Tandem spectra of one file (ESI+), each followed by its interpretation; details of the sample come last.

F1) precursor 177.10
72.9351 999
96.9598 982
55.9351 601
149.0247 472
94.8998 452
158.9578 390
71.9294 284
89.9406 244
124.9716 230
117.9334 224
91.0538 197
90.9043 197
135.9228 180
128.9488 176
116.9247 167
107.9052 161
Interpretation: Reads as inorganic or metal-containing ion. Estimated probability 0.80. Retention 358 s.

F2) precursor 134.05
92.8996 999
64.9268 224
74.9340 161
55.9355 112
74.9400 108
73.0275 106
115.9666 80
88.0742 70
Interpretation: Reads as inorganic or metal-containing ion. Estimated probability 0.80. The spectrum may be mixed. Retention 357 s.

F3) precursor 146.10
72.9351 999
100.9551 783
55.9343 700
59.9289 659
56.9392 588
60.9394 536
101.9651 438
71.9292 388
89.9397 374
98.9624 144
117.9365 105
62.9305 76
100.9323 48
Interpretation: Reads as inorganic or metal-containing ion. Estimated probability 0.80. Retention 358 s.

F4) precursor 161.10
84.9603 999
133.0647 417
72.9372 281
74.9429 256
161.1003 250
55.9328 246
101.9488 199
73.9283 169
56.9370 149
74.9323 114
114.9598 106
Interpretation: Reads as inorganic or metal-containing ion. A better scan would help confirm this. Estimated probability 0.78. Retention 358 s.

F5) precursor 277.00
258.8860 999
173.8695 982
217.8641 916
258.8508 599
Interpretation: Reads as inorganic or metal-containing ion. A better scan would help confirm this. Estimated probability 0.78. Retention 358 s.

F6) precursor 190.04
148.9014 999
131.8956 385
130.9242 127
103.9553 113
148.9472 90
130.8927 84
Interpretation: Reads as inorganic or metal-containing ion. A better scan would help confirm this. Estimated probability 0.78. Retention 357 s.

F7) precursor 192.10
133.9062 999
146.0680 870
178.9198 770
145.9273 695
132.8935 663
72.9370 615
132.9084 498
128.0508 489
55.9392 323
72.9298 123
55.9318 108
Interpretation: Reads as inorganic or metal-containing ion. A better scan would help confirm this. Estimated probability 0.78. Retention 357 s.

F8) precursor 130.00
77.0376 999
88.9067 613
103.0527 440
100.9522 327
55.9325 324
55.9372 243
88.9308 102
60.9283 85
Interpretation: Reads as inorganic or metal-containing ion. Estimated probability 0.80. Retention 358 s.

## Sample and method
Species: Mus musculus
Instrument: ABI Sciex 5600 TripleTOF
Preparation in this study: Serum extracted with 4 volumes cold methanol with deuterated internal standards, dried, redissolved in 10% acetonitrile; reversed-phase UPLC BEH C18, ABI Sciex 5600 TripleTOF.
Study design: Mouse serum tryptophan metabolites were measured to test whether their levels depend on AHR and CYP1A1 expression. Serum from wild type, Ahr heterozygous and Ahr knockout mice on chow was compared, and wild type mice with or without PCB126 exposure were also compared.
Treatment: PCB126
Genotype: wild type
Material: serum
Sample: chromatography: Reversed phase; ACQUITY UPLC BEH C18 (100 x 2.1mm,1.7um)
Project: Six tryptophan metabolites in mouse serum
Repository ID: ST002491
